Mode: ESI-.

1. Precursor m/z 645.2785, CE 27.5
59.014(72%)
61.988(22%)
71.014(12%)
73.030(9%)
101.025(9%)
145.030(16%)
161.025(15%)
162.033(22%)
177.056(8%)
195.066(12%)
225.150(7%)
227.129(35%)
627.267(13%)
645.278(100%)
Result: Small ions: 101.025 C4H5O3-, 73.030 C3H5O2-, 71.014 C3H3O2-, 59.014 C2H3O2-. No confident formula. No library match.

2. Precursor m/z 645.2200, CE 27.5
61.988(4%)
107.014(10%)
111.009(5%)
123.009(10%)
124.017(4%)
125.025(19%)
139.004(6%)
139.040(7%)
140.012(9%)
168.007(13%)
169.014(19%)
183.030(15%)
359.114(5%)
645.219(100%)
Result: Small ions: 139.040 C7H7O3-, 125.025 C6H5O3-, 111.009 C5H3O3-. No confident formula. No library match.

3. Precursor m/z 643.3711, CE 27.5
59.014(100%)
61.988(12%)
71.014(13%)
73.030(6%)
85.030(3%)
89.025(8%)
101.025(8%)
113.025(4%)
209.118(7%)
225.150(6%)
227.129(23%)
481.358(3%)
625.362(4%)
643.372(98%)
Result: Small ions: 101.025 C4H5O3-, 89.025 C3H5O3-, 73.030 C3H5O2-, 71.014 C3H3O2-, 59.014 C2H3O2-. Tentative formulas, best first: C34H51N4O8- (score 0.40, explains 100%). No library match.

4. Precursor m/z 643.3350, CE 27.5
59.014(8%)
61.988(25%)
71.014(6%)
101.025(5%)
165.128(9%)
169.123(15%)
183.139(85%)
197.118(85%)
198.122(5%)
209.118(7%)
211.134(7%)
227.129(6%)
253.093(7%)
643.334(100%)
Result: Small ions: 169.123 C10H17O2-, 165.128 C11H17O-, 101.025 C4H5O3-, 71.014 C3H3O2-, 59.014 C2H3O2-. Tentative formulas, best first: C33H47N4O9- (score 0.10, explains 93%). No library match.

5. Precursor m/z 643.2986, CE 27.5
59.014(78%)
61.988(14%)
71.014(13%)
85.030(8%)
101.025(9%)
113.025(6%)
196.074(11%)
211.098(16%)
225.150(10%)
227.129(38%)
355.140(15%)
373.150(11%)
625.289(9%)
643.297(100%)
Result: Mass differences fit H2O to 625.289. Small ions: 113.025 C5H5O3-, 101.025 C4H5O3-, 85.030 C4H5O2-, 71.014 C3H3O2-, 59.014 C2H3O2-. Tentative formulas, best first: C32H43N4O10- (score 0.16, explains 100%). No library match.

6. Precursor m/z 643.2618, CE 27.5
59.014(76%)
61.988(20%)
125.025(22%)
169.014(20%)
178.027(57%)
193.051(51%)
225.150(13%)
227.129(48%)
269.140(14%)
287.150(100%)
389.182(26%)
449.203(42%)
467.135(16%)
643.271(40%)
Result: Small ions: 125.025 C6H5O3-, 59.014 C2H3O2-. No confident formula. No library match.

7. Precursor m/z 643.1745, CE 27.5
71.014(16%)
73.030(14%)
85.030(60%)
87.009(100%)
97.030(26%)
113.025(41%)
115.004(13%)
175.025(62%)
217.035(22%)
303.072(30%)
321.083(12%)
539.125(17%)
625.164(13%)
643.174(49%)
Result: [M-H]- of C24H36O20; a weak lead is CC1OC(O)C(OC2OC(C(=O)O)C(OC3OC(C)C(O)C(O)C3OC3OC(C(=O)O)=CC(O)C3O)C(O)C2O)C(O)C1O or something close to it. Class: Organooxygen compounds. Estimated probability 0.52.
Chance of each structure for C24H36O20 [M-H]-: CC1OC(O)C(OC2OC(C(=O)O)C(OC3OC(C)C(O)C(O)C3OC3OC(C(=O)O)=CC(O)C3O)C(O)C2O)C(O)C1O: 0.34; other: 0.66
Assigned peaks: 643.174 = precursor; 625.164 = C24H33O19- loss of H2O; 539.125 = C20H27O17-; 321.083 = C12H17O10-; 303.072 = C12H15O9-; 217.035 = C8H9O7-; 175.025 = C6H7O6-; 115.004 = C4H3O4-; 113.025 = C5H5O3-; 97.030 = C5H5O2-; 87.009 = C3H3O3-; 85.030 = C4H5O2-; 73.030 = C3H5O2-; 71.014 = C3H3O2-

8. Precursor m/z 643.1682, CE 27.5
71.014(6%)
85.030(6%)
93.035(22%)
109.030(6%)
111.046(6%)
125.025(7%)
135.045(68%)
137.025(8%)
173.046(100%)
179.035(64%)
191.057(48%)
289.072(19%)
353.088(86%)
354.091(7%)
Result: Ion C31H31O15-, likely [M-H]- of C31H32O15; structure open. Estimated probability 0.86.
Assigned peaks: 353.088 = C16H17O9-; 289.072 = C15H13O6-; 191.057 = C7H11O6-; 179.035 = C9H7O4-; 173.046 = C7H9O5-; 137.025 = C7H5O3-; 135.045 = C8H7O2-; 125.025 = C6H5O3-; 111.046 = C6H7O2-; 109.030 = C6H5O2-; 93.035 = C6H5O-; 85.030 = C4H5O2-; 71.014 = C3H3O2-

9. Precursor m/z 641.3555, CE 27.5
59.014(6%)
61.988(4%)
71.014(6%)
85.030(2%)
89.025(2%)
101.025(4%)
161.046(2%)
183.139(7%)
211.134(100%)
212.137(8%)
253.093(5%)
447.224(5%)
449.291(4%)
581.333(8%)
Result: Tentative formulas, best first: C33H53O12- (score 0.61, explains 87%); C34H49N4O8- (score 0.22, explains 91%). Under C33H53O12-: assigned ions: 581.333 C31H49O10-, 449.291 C26H41O6-, 447.224 C21H35O10-, 253.093 C9H17O8-, 211.134 C12H19O3-, 183.139 C11H19O2-, 101.025 C4H5O3-, 71.014 C3H3O2-, 59.014 C2H3O2-. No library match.

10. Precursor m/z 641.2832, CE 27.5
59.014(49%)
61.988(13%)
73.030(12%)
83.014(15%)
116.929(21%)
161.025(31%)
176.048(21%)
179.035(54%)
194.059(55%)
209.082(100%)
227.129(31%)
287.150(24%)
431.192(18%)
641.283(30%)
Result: Small ions: 83.014 C4H3O2-, 73.030 C3H5O2-, 59.014 C2H3O2-. No confident formula. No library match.

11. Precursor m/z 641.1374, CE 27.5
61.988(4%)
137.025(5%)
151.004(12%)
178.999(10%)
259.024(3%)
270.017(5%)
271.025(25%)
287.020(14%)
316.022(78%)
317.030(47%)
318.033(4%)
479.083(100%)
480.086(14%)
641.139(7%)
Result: Likely Myricetin 3,3'-digalactoside, O=c1c(OC2OC(CO)C(O)C(O)C2O)c(-c2cc(O)c(O)c(OC3OC(CO)C(O)C(O)C3O)c2)oc2cc(O)cc(O)c12 or a close isomer (C27H30O18, [M-H]-). Class: Flavonoids. Estimated probability 0.88.
Assigned peaks: 641.139 = precursor; 479.083 = C21H19O13-; 317.030 = C15H9O8-; 316.022 = C15H8O8-•; 137.025 = C7H5O3-

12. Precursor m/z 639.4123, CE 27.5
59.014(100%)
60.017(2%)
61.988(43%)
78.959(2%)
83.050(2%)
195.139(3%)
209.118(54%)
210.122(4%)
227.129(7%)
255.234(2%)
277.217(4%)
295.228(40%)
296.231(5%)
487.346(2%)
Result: Small ions: 59.014 C2H3O2-. Tentative formulas, best first: C36H55N4O6- (score 0.25, explains 90%). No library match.

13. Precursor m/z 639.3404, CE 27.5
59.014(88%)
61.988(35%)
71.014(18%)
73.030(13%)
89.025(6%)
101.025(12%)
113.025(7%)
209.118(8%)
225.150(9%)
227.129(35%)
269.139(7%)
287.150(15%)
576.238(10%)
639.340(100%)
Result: Small ions: 113.025 C5H5O3-, 101.025 C4H5O3-, 89.025 C3H5O3-, 73.030 C3H5O2-, 71.014 C3H3O2-, 59.014 C2H3O2-. Tentative formulas, best first: C32H52N2O9P- (score 0.11, explains 95%). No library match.

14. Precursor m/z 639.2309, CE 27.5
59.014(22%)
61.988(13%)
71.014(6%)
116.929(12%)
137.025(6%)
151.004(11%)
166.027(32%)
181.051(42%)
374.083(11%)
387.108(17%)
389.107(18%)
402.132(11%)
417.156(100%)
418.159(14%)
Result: Small ions: 71.014 C3H3O2-, 59.014 C2H3O2-. No confident formula. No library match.

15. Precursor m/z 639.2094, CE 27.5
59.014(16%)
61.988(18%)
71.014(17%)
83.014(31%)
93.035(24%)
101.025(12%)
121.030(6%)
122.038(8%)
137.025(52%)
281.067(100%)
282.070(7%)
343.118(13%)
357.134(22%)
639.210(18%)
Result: Small ions: 101.025 C4H5O3-, 93.035 C6H5O-, 83.014 C4H3O2-, 71.014 C3H3O2-, 59.014 C2H3O2-. Possible markers: 93.035 (phenolate). Tentative formulas, best first: C34H31N4O9- (score 0.09, explains 97%). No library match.

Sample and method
Source given for the study: Quercus aliena var. acutiserrata
Mass spectrometer: Q Exactive
Project: Reference metabolome of Quercus aliena var. acutiserrata, several tissues, redundant spectra removed
